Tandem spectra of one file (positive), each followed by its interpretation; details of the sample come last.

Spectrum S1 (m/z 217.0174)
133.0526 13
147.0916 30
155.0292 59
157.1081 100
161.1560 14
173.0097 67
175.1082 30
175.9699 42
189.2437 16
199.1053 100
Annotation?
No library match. No confident formula. Elutes at 19.7 min.

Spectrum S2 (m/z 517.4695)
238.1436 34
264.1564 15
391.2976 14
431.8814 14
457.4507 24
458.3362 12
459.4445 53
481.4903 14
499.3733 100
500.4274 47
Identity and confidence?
Ion formula probably C31H62N2NaO2+. This ion alone may not settle the call. Elutes at 20.3 min.

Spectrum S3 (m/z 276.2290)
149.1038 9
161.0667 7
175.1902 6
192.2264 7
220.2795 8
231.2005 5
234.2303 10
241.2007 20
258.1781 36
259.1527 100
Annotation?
Composition C16H31NNaO+; not identified further. This ion alone may not settle the call. Much of the strong signal is not assigned to this ion. Elutes at 19.7 min.

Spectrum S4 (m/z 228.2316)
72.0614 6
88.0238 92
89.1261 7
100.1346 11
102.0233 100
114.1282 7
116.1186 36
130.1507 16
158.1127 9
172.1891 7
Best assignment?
Ion formula probably C14H30NO+. A better scan would help confirm this. Elutes at 19.3 min.

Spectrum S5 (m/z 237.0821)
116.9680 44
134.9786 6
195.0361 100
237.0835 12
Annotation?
Probably not a sample metabolite as such: calcium adduct ion, CaC8H21O3S+. Elutes at 18.9 min.

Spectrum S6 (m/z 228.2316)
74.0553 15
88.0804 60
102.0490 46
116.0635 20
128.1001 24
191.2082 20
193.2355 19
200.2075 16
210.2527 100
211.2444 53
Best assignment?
Ion formula probably C14H30NO+. Much of the strong signal is not assigned to this ion. Elutes at 20.0 min.

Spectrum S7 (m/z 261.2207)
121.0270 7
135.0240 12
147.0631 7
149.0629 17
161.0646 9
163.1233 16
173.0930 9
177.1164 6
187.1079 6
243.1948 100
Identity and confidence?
Composition C18H29O+; not identified further. A better scan would help confirm this. Much of the strong signal is not assigned to this ion. Elutes at 18.3 min.

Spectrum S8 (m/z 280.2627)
95.0853 57 C7H11+
97.1010 36 C7H13+
109.1011 54 C8H13+
123.1168 32 C9H15+
133.1012 32 C10H13+
147.1169 28 C11H15+
149.1326 29 C11H17+
245.2270 80 C18H29+
263.2381 71 C18H31O+
280.2637 100 precursor
Identity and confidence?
Likely the lipid FA 18:2 amide (C18H33NO, [M+H]+). Elutes at 20.1 min.

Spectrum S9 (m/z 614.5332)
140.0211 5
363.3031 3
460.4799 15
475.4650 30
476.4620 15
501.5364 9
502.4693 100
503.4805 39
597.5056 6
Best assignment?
Likely inorganic or metal-containing ion. A better scan would help confirm this. Elutes at 18.6 min.

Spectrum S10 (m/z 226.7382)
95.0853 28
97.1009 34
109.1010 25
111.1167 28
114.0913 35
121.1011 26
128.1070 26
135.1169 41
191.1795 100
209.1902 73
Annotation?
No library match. No confident formula. Elutes at 19.1 min.

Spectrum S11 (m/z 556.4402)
117.0911 6 C6H13O2+
133.0860 84 C6H13O3+
169.1956 4 C12H25+
177.1123 30 C8H17O4+
221.1381 6 C10H21O5+
257.2478 10 C16H33O2+
301.2742 6 C18H37O3+
371.2283 8 C16H35O9+
415.2843 100
539.4155 7 C28H59O9+
What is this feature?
Composition C28H62NO9+; not identified further. Class: Organooxygen compounds. Elutes at 18.2 min.

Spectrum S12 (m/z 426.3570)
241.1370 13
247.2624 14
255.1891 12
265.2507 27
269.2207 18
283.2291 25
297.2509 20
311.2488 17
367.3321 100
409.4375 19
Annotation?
Ion formula probably C25H48NO4+. A better scan would help confirm this. Elutes at 19.5 min.

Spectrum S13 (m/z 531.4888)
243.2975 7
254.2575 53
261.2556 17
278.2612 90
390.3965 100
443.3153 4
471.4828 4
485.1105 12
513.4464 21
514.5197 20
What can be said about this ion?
Ion formula probably C34H63N2O2+. A better scan would help confirm this. Elutes at 19.9 min.

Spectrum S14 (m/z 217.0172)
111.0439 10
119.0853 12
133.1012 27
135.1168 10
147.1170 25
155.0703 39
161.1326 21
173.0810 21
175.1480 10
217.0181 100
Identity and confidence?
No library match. No confident formula. Small ions: 111.0439 C6H7O2+. Elutes at 18.6 min.

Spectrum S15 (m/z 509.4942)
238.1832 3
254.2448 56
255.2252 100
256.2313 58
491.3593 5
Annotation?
Ion formula probably C32H63N2O2+. What was isolated is the M+2 isotope of that ion. Elutes at 19.8 min.

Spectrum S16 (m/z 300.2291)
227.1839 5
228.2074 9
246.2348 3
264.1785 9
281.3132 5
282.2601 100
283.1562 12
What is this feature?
Composition C18H31NNaO+; not identified further. This ion alone may not settle the call. Much of the strong signal is not assigned to this ion. Elutes at 18.3 min.

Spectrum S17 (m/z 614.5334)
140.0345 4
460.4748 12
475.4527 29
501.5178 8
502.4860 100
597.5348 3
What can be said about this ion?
Ion formula probably C36H72NO6+. A better scan would help confirm this. Elutes at 19.7 min.

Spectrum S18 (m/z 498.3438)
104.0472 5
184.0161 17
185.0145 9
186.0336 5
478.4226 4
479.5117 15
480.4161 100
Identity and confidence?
Ion formula probably C24H51NO7P+. What was isolated is the M+2 isotope of that ion. Elutes at 18.9 min.

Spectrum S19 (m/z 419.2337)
123.0806 3
251.0469 34 C12H12O4P+
307.1095 100 C16H20O4P+
360.8393 5
363.1719 91 C20H28O4P+
Best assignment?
Tentatively CC(C)(C)c1ccc(OP(=O)(O)Oc2ccccc2C(C)(C)C)c(C(C)(C)C)c1 or a related isomer (C24H35O4P, [M+H]+). Class: Organic phosphoric acids and derivatives. Elutes at 19.6 min.
Possible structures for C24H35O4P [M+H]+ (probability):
CC(C)(C)c1ccc(OP(=O)(O)Oc2ccccc2C(C)(C)C)c(C(C)(C)C)c1 0.13
CC(C)(C)c1ccc(OP(=O)(O)Oc2ccc(C(C)(C)C)cc2C(C)(C)C)cc1 (in silico) 0.05
something else 0.82

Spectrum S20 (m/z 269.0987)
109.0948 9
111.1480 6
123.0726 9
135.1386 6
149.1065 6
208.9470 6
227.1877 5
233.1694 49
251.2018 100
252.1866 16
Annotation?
Ion formula probably C17H17OS+. A better scan would help confirm this. Much of the strong signal is not assigned to this ion. Elutes at 19.7 min.

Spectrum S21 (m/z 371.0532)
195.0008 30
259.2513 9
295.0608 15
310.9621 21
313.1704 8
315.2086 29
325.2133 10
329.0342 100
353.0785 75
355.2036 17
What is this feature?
Likely metal adduct ion. A better scan would help confirm this. Elutes at 18.3 min.

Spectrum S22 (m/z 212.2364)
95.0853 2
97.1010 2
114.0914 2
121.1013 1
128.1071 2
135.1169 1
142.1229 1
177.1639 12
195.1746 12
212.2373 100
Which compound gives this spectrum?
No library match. No confident formula. Small ions: 97.1010 C7H13+. Elutes at 19.9 min.

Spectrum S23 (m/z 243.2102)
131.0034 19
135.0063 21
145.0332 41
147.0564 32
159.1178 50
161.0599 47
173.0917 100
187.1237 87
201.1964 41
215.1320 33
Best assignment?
Composition C18H27+; not identified further. A better scan would help confirm this. Much of the strong signal is not assigned to this ion. Elutes at 19.4 min.

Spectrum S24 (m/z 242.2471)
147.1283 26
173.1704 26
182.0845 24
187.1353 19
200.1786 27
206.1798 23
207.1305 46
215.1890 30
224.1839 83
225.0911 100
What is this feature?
Ion formula probably C15H32NO+. A better scan would help confirm this. Much of the strong signal is not assigned to this ion. Elutes at 19.8 min.

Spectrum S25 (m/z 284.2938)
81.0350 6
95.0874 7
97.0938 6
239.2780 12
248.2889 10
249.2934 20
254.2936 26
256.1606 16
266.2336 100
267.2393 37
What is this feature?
Ion formula probably C18H38NO+. Much of the strong signal is not assigned to this ion. Elutes at 20.3 min.

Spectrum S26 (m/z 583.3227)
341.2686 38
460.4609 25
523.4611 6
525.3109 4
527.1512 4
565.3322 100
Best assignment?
Ion formula probably C32H48NaO8+. Much of the strong signal is not assigned to this ion. Elutes at 20.0 min.

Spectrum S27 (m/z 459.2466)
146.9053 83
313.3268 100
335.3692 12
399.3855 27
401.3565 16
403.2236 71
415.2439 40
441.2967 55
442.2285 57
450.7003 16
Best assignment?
Ion formula probably C21H41NaO7P+. A better scan would help confirm this. Elutes at 19.2 min.

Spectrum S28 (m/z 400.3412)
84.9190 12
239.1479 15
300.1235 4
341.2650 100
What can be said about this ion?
Composition C23H46NO4+; not identified further. Much of the strong signal is not assigned to this ion. Elutes at 18.4 min.

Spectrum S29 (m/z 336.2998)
184.1848 6
212.2241 7
235.2344 5
254.3169 7
276.2894 7
280.2770 6
295.1887 21
301.2194 27
318.2289 45
319.2997 100 C20H37N3+•
What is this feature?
Ion formula probably C20H38N3O+. Elutes at 19.6 min.

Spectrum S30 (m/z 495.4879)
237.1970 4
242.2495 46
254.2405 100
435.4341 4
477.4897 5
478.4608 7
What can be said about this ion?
Ion formula probably C31H63N2O2+. A better scan would help confirm this. Much of the strong signal is not assigned to this ion. Elutes at 20.1 min.

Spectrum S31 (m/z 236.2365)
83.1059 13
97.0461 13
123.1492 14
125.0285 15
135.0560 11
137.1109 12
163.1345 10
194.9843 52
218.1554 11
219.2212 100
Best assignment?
Ion formula probably C16H30N+. A better scan would help confirm this. Much of the strong signal is not assigned to this ion. Elutes at 19.9 min.

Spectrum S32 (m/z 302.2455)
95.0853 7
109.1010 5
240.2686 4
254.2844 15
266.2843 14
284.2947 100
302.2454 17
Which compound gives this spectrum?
Ion formula probably C18H33NNaO+. This ion alone may not settle the call. Much of the strong signal is not assigned to this ion. Elutes at 20.2 min.

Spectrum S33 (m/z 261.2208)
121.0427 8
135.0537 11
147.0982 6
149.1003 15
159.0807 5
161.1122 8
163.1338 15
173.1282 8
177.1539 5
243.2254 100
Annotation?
Ion formula probably C18H29O+. A better scan would help confirm this. Much of the strong signal is not assigned to this ion. Elutes at 19.4 min.

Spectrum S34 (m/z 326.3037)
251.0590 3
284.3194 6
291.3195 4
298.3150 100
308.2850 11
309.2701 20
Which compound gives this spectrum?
Composition C20H40NO2+; not identified further. A better scan would help confirm this. Much of the strong signal is not assigned to this ion. Elutes at 19.2 min.

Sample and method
Source: Homo sapiens
Mass spectrometer: LTQ Orbitrap Velos
This injection: material: Calu-3 2B4 cells; method: lipidomics, positive mode; treatment: icMERS-CoV infection; time: 12 hours
Study: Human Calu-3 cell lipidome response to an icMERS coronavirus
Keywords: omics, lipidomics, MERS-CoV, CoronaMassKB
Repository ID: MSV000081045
